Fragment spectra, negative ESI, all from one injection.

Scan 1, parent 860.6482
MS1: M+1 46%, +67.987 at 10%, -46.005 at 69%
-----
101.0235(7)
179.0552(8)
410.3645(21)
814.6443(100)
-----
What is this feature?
Ion formula C47H90NO12-; adduct and structure open. It comes off at 636 s. Energy setting: 30.

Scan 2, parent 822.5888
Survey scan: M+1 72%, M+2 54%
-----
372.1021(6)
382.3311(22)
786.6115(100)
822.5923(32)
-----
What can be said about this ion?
A weak lead: HexCer 38:1;O4, C44H85NO10, [M+Cl]-. Estimated probability 0.60. It comes off at 613 s. Energy setting: 30.
Annotated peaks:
- m/z 822.5923 C44H85ClNO10- (precursor)
- m/z 786.6115 C44H84NO10- (HCl lost)
- m/z 382.3311 C23H44NO3-

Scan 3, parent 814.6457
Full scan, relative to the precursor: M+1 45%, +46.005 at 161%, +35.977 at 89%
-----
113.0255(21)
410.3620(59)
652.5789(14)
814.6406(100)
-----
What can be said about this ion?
Probably HexCer 40:1;O4, C46H89NO10, as [M-H]-. A better scan would help confirm this. Estimated probability 0.76. It comes off at 631 s. Energy setting: 30.
Annotated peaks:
- m/z 814.6406 C46H88NO10- (precursor)
- m/z 652.5789 C44H76O3-•
- m/z 410.3620 C25H48NO3-

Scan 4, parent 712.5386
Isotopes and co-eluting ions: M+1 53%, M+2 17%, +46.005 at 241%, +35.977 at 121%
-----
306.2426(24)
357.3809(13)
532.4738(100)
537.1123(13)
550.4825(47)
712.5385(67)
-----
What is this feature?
Ion C40H74NO9-, likely [M-H]- of C40H75NO9; structure open. Class: Sphingolipids. Estimated probability 0.90. It comes off at 636 s. Energy setting: 30.
Annotated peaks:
- m/z 712.5385 C40H74NO9- (precursor)
- m/z 550.4825 C34H64NO4-
- m/z 532.4738 C34H62NO3-
- m/z 306.2426 C19H32NO2-

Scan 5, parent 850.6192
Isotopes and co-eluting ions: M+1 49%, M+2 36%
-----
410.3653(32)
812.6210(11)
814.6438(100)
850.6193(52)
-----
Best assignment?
A weak lead: HexCer 40:1;O4, C46H89NO10, [M+Cl]-. This ion alone may not settle the call. Estimated probability 0.56. It comes off at 640 s. Energy setting: 30.
Annotated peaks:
- m/z 850.6193 C46H89ClNO10- (precursor)
- m/z 814.6438 C46H88NO10- (HCl lost)
- m/z 410.3653 C25H48NO3-

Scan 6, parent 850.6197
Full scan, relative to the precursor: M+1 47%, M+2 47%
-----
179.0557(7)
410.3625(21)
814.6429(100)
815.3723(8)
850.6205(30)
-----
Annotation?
Ion C46H89ClNO10-, likely [M+Cl]- of C46H89NO10; structure open. Class: Sphingolipids. Estimated probability 0.88. It comes off at 630 s. Energy setting: 30.
Annotated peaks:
- m/z 850.6205 C46H89ClNO10- (precursor)
- m/z 814.6429 C46H88NO10- (HCl lost)
- m/z 410.3625 C25H48NO3-
- m/z 179.0557 C6H11O6-

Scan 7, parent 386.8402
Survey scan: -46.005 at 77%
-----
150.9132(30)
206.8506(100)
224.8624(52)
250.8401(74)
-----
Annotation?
Reads as inorganic or metal-containing ion. Estimated probability 0.80. It comes off at 698 s. Energy setting: 30.

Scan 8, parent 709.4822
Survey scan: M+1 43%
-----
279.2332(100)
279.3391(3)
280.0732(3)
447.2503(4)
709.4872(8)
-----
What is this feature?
[M-H]- of C40H71O8P; probably CCCCCC=CCC=CCCCCCCCC(=O)OCC(COP(=O)(O)OC)OC(=O)CCCCCCCC=CCC=CCCCCC or a near isomer. Class: Glycerophospholipids. Estimated probability 0.72. It comes off at 644 s. Energy setting: 30.
Annotated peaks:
- m/z 709.4872 C40H70O8P- (precursor)
- m/z 447.2503 C22H40O7P-
- m/z 279.2332 C18H31O2-

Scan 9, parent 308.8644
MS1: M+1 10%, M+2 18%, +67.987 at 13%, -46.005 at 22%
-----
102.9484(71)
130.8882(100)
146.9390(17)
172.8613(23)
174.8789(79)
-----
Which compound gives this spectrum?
Reads as inorganic or metal-containing ion. Estimated probability 0.80. It comes off at 714 s. Energy setting: 30.

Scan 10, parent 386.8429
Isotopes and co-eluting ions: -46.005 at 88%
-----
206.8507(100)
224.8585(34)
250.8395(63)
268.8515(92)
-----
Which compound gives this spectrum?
Reads as inorganic or metal-containing ion. Estimated probability 0.80. It comes off at 718 s. Energy setting: 30.

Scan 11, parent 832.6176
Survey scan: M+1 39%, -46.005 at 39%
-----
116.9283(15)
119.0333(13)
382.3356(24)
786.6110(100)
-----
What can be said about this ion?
Ion formula C45H86NO12-; adduct and structure open. A better scan would help confirm this. Estimated probability 0.94. It comes off at 623 s. Energy setting: 30.
Annotated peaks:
- m/z 786.6110 C44H84NO10- (CH2O2 lost)

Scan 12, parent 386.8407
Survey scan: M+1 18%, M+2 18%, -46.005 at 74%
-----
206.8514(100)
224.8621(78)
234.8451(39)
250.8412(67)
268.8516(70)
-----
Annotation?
Reads as inorganic or metal-containing ion. Estimated probability 0.80. It comes off at 710 s. Energy setting: 30.

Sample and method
Species: Ipomoea batatas
Mass spectrometer: Shimadzu LCMS-9030
Sample: strain: Jane; method: reversed-phase C18, negative mode, Shimadzu LCMS-9030 qTOF; material: leaves; extract: 80% methanol; sample source: leaves Biological Replication
Title: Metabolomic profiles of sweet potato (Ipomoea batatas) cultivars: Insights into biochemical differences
